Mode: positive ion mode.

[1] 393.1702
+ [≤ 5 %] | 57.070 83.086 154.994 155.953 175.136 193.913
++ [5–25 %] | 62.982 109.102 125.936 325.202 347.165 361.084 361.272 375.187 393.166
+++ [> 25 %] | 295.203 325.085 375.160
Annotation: Ion formula probably C19H30NaO5S+. RT = 21.1 min.
Possible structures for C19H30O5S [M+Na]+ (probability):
  epiandrosterone sulfate, CC12CCC3C(CCC4CC(OS(=O)(=O)O)CCC43C)C1CCC2=O: 0.19
  none of these: 0.81
Peak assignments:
  375.160 C19H28NaO4S+ (loss of H2O)
  347.165 C18H28NaO3S+ (loss of CH2O2)
  325.202 C18H29O5+ (loss of CHNaS)
  295.203 C19H28NaO+ (loss of H2O4S)
  109.102 C8H13+
  83.086 C6H11+
  57.070 C4H9+

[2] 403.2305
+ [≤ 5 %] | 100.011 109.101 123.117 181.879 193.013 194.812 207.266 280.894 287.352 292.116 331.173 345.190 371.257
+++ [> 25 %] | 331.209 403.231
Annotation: Ion formula probably C18H36NaO8+. RT = 21.4 min.
Possible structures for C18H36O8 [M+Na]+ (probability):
  CC(O)COC(C)COC(C)COC(C)COC(C)COCCC(=O)O: 0.13
  CCC(C)COCCOCCOCCOCCOCCOCCC(=O)O: 0.09
  CC(O)COC(C)COC(C)COC(C)COC(C)COC(C)C(=O)O (in silico): 0.08
  none of these: 0.70
Peak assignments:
  403.231 C18H36NaO8+ precursor
  331.209 C15H32NaO6+ (loss of C3H4O2)
  331.173 C14H28NaO7+ (loss of C4H8O)

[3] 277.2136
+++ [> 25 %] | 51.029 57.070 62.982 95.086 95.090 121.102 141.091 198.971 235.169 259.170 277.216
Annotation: Ion formula probably C16H30NaO2+. RT = 21.4 min

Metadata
Mass spectrometer: Q Exactive HF
Preparation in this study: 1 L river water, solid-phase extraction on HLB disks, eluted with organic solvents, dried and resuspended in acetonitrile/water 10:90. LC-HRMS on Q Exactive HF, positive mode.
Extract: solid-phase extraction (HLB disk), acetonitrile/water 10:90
Method: LC-HRMS Q Exactive HF, positive mode
Material: river surface water
Setting: river, Luxembourg monitoring
Data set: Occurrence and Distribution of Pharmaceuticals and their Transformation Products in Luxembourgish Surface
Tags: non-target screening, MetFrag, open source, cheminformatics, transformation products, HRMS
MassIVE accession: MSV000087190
